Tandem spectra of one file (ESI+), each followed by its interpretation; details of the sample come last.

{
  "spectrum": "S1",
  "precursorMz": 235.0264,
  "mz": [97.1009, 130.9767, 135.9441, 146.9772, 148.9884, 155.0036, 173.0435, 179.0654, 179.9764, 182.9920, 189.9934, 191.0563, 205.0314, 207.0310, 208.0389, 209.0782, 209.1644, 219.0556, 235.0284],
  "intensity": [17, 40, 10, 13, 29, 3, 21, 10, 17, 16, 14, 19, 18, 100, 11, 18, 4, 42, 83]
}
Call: Precursor loses CO to 207.0310. Retention time: 55 s.

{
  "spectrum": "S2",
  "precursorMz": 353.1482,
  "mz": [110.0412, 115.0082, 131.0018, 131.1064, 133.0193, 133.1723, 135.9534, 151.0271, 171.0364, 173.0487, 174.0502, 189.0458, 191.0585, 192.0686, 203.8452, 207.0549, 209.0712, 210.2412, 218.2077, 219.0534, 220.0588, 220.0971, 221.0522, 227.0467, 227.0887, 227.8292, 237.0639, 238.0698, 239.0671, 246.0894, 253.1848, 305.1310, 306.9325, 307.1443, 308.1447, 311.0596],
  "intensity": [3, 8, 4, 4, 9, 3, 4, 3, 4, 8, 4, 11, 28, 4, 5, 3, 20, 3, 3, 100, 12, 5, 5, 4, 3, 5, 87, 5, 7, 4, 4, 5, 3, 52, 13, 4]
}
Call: Tentative composition C20H21N2O4+. A better scan would help confirm this. Retention time: 51 s.
Peaks:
  307.1443 C19H19N2O2+ (CH2O2 lost)
  246.0894 C17H12NO+
  237.0639 C14H9N2O2+
  220.0971 C12H14NO3+
  209.0712 C13H9N2O+
  191.0585 C13H7N2+

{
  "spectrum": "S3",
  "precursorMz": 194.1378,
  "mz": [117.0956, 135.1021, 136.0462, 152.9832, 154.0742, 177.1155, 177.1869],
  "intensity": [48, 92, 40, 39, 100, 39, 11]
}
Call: Tentative composition C8H20NO4+. A better scan would help confirm this. Some main peaks are unassigned, so the spectrum may be mixed. Retention time: 62 s.

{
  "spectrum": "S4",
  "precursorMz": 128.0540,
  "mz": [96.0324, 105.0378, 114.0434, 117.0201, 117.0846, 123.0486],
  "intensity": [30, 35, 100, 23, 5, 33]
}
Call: Tentative composition C6H10NS+. A better scan would help confirm this. Some main peaks are unassigned, so the spectrum may be mixed. Retention time: 69 s.

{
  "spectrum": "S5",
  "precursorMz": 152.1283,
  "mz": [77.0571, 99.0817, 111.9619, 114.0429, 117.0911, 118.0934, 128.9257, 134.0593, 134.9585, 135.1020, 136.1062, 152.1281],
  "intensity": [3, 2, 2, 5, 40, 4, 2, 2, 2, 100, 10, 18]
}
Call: C6H18NO3+; most likely C6H14O3 as [M+NH4]+. No structure assigned. Likely class: Organooxygen compounds. Retention time: 52 s.
Possible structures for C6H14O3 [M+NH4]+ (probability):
  1,1'-oxydi-2-propanol, CC(O)COCC(C)O: 17%
  poly(propylene glycol) macromolecule, CC(O)COC(C)CO: 12%
  3-(3-hydroxypropoxy)propan-1-ol, OCCCOCCCO: 7%
  something else: 64%
Peaks:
  152.1281 C6H18NO3+ (precursor)
  135.1020 C6H15O3+ (NH3 lost)
  117.0911 C6H13O2+ (H2O + NH3 lost)

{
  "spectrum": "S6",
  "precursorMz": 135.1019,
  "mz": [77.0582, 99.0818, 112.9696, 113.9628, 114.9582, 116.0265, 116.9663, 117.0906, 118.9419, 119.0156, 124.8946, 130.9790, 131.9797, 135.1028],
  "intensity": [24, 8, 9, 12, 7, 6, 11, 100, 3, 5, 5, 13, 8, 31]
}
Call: C6H15O3+; most likely C6H14O3 as [M+H]+. No structure assigned. A better scan would help confirm this. Retention time: 51 s.
Possible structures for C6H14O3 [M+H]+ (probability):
  3-(hydroxymethyl)pentane-2,4-diol, CC(O)C(CO)C(C)O: 7%
  3-methylpentane-1,2,4-triol, CC(O)C(C)C(O)CO: 4%
  3-methylpentane-1,3,4-triol, CC(O)C(C)(O)CCO: 4%
  something else: 85%
Peaks:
  135.1028 C6H15O3+ (precursor)
  117.0906 C6H13O2+ (H2O lost)
  99.0818 C6H11O+ (2 H2O lost)

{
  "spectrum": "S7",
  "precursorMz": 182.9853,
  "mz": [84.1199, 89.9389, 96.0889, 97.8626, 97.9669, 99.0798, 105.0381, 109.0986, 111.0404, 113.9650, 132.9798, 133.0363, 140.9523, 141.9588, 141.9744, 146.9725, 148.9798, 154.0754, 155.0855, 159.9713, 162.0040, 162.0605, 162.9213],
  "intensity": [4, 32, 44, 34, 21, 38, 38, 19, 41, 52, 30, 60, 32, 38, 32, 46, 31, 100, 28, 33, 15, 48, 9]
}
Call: Reads as inorganic or metal-containing ion. A better scan would help confirm this. Retention time: 78 s.

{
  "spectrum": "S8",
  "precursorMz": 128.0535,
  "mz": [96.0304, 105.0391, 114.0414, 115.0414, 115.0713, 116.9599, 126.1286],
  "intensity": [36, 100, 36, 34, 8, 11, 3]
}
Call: Tentative composition C6H10NS+. A better scan would help confirm this. Some main peaks are unassigned, so the spectrum may be mixed. Retention time: 66 s.

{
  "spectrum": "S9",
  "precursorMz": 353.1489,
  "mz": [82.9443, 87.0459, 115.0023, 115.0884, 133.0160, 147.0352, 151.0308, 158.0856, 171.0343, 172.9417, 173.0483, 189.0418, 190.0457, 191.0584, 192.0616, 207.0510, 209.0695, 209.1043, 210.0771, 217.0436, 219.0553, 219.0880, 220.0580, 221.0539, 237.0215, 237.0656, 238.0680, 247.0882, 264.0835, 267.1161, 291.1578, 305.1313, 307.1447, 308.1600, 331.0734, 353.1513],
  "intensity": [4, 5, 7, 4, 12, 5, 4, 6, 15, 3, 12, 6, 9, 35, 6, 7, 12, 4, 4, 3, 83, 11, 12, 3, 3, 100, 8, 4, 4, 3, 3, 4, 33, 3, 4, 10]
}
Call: Tentative composition C20H21N2O4+. Retention time: 48 s.
Peaks:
  353.1513 C20H21N2O4+ (precursor)
  307.1447 C19H19N2O2+ (CH2O2 lost)
  247.0882 C16H11N2O+
  237.0656 C14H9N2O2+
  209.0695 C13H9N2O+
  115.0023 C4H3O4+

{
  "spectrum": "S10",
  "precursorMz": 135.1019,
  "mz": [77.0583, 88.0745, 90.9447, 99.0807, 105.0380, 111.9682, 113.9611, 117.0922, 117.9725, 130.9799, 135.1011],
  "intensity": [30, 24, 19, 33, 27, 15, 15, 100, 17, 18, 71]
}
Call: C6H15O3+; most likely C6H14O3 as [M+H]+. No structure assigned. Retention time: 49 s.
Possible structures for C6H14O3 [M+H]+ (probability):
  3-(hydroxymethyl)pentane-2,4-diol, CC(O)C(CO)C(C)O: 8%
  3-methylpentane-1,2,4-triol, CC(O)C(C)C(O)CO: 6%
  3-methylpentane-1,3,4-triol, CC(O)C(C)(O)CCO: 5%
  something else: 81%
Peaks:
  135.1011 C6H15O3+ (precursor)
  117.0922 C6H13O2+ (H2O lost)
  99.0807 C6H11O+ (2 H2O lost)
  77.0583 C3H9O2+ (C3H6O lost)

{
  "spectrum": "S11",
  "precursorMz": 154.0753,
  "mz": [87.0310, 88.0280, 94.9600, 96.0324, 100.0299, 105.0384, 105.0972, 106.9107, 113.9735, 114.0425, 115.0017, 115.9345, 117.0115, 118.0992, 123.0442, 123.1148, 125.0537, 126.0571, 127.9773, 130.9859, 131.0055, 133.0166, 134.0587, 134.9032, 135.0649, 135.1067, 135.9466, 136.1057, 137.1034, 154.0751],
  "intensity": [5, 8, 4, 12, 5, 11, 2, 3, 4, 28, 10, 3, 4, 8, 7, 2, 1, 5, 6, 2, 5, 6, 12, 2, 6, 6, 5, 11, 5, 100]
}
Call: Precursor loses HCl to 118.0992. Retention time: 48 s.

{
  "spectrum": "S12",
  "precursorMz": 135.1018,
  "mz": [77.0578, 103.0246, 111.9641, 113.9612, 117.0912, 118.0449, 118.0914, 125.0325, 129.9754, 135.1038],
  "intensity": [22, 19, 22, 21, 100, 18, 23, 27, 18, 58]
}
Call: Precursor loses H2O to 117.0912. Tentative formulas, best first: C6H15O3+, score 0.29. Retention time: 81 s.

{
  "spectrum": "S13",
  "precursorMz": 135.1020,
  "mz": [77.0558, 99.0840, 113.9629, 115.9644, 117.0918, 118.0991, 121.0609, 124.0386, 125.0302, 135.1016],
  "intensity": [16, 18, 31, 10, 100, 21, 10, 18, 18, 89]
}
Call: C6H15O3+; most likely C6H14O3 as [M+H]+. No structure assigned. Likely class: Organooxygen compounds. A better scan would help confirm this. Retention time: 48 s.
Possible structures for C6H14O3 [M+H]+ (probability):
  3-(3-hydroxypropoxy)propan-1-ol, OCCCOCCCO: 7%
  poly(propylene glycol) macromolecule, CC(O)COC(C)CO: 4%
  2-(1-hydroxypropan-2-yloxy)propan-1-ol, CC(CO)OC(C)CO: 4%
  something else: 85%
Peaks:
  135.1016 C6H15O3+ (precursor)
  117.0918 C6H13O2+ (H2O lost)

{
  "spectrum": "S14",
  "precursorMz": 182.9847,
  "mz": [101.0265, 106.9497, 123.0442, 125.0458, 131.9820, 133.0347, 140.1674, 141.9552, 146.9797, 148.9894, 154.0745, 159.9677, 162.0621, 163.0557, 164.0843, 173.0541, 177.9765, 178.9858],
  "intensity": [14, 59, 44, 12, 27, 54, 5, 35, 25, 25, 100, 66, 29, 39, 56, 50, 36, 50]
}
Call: Reads as inorganic or metal-containing ion. A better scan would help confirm this. Retention time: 75 s.

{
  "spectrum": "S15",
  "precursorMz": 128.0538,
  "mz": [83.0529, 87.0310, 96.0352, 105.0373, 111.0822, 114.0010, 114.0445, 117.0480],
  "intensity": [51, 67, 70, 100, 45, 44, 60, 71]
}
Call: Ion formula C6H10NS+; adduct and structure open. A better scan would help confirm this. Some main peaks are unassigned, so the spectrum may be mixed. Retention time: 52 s.

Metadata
Organism listed for the study: Homo sapiens
Mass spectrometer: maXis
Study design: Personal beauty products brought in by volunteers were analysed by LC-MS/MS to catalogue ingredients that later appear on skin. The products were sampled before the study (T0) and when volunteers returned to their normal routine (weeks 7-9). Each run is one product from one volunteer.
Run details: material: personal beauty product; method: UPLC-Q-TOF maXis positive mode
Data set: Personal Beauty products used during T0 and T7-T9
